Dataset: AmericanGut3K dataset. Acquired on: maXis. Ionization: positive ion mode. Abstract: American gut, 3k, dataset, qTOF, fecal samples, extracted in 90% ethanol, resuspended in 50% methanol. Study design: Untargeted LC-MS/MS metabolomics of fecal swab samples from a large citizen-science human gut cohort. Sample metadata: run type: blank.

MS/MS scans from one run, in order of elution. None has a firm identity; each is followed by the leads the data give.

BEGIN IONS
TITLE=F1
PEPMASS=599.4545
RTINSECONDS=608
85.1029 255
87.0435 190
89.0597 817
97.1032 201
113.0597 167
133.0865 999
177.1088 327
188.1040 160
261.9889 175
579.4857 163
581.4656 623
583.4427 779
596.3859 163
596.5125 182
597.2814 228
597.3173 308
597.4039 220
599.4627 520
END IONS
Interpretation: Fragments with one fitting formula: 133.0865 C6H13O3+, 89.0597 C4H9O2+, 87.0435 C4H7O2+. Commonly read as 133.0865 (polyethylene glycol unit), 89.0597 (polyethylene glycol unit), though other structures fit.

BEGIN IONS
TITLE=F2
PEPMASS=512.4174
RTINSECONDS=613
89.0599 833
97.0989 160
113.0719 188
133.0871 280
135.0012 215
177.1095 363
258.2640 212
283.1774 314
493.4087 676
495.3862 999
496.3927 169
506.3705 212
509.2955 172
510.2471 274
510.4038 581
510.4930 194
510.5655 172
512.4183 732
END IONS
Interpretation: Tentative composition C26H58NO8+. This spectrum alone may not be enough to confirm it.

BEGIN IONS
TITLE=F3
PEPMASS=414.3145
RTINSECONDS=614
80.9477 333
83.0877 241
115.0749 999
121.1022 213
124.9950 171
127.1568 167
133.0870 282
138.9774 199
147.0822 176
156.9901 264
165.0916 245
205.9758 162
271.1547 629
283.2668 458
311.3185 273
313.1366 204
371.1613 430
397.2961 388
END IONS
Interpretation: Fragments with one fitting formula: 165.0916 C10H13O2+.
